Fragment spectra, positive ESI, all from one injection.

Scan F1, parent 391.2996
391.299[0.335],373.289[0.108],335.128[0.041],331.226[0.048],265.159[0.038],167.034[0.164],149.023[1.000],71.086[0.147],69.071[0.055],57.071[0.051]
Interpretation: Composition C28H39O+; not identified further. This ion alone may not settle the call. Some main peaks are unassigned, so the spectrum may be mixed. Observed at 3180 s.

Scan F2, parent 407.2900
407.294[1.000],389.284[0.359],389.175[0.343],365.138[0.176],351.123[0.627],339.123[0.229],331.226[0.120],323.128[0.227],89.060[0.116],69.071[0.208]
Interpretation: By mass alone: 89.060 C4H9O2+, 69.071 C5H9+. Observed at 3175 s.

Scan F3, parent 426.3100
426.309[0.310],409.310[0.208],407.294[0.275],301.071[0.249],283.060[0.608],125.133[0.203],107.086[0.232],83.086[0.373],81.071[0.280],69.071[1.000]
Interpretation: By mass alone: 125.133 C9H17+, 107.086 C8H11+, 83.086 C6H11+, 81.071 C6H9+, 69.071 C5H9+. Observed at 3180 s.

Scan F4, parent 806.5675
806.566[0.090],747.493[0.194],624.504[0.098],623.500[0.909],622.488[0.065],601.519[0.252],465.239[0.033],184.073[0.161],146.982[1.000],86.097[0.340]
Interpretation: Ion formula probably C44H82NNaO8P+. Class: Glycerophospholipids. Estimated probability 0.63. Observed at 3169 s.
Peak formulas, by exact mass: 86.097: C5H12N+; 146.982: C2H5NaO4P+; 747.493: C41H73NaO8P+ loss of C3H9N; 806.566: precursor

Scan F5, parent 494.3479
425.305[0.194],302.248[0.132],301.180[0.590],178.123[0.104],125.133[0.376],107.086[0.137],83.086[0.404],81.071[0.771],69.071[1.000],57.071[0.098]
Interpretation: Likely formula C28H44O6 ([M+NH4]+, ion C28H48NO6+). Estimated probability 0.83. Observed at 3181 s.
Peak formulas, by exact mass: 57.071: C4H9+; 69.071: C5H9+; 81.071: C6H9+; 83.086: C6H11+; 107.086: C8H11+; 125.133: C9H17+; 178.123: C11H16NO+; 302.248: C20H32NO+ loss of C8H16O5

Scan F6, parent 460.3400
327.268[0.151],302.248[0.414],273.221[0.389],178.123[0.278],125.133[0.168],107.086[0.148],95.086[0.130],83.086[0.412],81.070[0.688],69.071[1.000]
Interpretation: By mass alone: 125.133 C9H17+, 107.086 C8H11+, 95.086 C7H11+, 83.086 C6H11+, 81.070 C6H9+, 69.071 C5H9+. Observed at 3172 s.

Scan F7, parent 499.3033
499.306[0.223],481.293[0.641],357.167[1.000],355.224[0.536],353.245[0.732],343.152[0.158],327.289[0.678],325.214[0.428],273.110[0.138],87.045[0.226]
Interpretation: Likely formula C28H44O6 ([M+Na]+, ion C28H44NaO6+). Estimated probability 0.85. Observed at 3185 s.
Peak formulas, by exact mass: 87.045: C4H7O2+; 273.110: C14H18NaO4+; 325.214: C20H30NaO2+ loss of C8H14O4; 327.289: C20H39O3+ loss of C8H5NaO3; 343.152: C18H24NaO5+ loss of C10H20O; 353.245: C22H34NaO2+ loss of C6H10O4; 355.224: C21H32NaO3+ loss of C7H12O3; 357.167: C19H26NaO5+ loss of C9H18O; 481.293: C28H42NaO5+ loss of H2O; 499.306: precursor

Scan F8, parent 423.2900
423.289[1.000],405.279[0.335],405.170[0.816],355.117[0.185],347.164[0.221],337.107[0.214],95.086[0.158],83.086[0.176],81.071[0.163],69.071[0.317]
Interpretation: Ion formula probably C28H39O3+. Estimated probability 0.83. Observed at 3183 s.
Peak formulas, by exact mass: 69.071: C5H9+; 81.071: C6H9+; 83.086: C6H11+; 95.086: C7H11+; 405.279: C28H37O2+ loss of H2O; 423.289: precursor

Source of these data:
Organism: Aspergillus nidulans
MS platform: Q Exactive
Study design: Aspergillus nidulans wild type is compared with a strain in which the histone deacetylase RpdA is knocked down, to see how HDAC loss changes the secondary metabolome. Three biological replicates of each strain were extracted with organic solvent.
Preparation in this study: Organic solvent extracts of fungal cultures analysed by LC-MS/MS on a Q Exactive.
Sample: extract: organic solvent extract; genotype: wild type; strain: FGSC A4
Project: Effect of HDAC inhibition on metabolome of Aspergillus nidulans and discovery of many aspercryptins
